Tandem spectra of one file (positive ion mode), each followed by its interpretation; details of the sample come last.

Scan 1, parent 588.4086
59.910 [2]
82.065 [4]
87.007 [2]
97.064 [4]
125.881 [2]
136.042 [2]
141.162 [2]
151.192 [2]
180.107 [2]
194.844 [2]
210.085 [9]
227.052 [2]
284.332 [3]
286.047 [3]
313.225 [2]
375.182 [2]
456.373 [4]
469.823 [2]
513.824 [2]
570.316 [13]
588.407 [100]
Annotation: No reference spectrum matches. No confident formula. By mass alone: 97.064 C6H9O+, 82.065 C5H8N+. Retention time: 9.3 min.

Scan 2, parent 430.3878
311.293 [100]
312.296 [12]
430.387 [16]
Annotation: Tentative composition C25H52NO4+. Confidence 0.80. Retention time: 9.6 min.
Annotated peaks: 311.293 C20H39O2+; 430.387 C25H52NO4+ precursor
Candidates, with the chance of each: bis(2-hydroxyethyl)-methyl-(2-octadecanoyloxyethyl)azanium, CCCCCCCCCCCCCCCCCC(=O)OCC[N+](C)(CCO)CCO as [M]+: 0.23; 2-(2-prop-2-enoxyethoxy)ethyl octadecanoate, C=CCOCCOCCOC(=O)CCCCCCCCCCCCCCCCC as [M+NH4]+: 0.07; not listed: 0.70

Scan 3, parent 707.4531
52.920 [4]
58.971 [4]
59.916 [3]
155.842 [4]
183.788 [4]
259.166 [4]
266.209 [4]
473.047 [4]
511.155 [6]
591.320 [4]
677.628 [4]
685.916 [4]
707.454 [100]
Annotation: Ion formula C34H68NaO13+; adduct and structure open. Another ion of the same compound would help confirm this. Retention time: 9.8 min.

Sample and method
Source given for the study: environmental samples
MS platform: Q Exactive
Material: deep seawater dissolved organic matter
Setting: California Current Ecosystem, deep water (>500 m)
Title: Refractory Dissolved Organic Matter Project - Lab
Keywords: dissolved organic matter
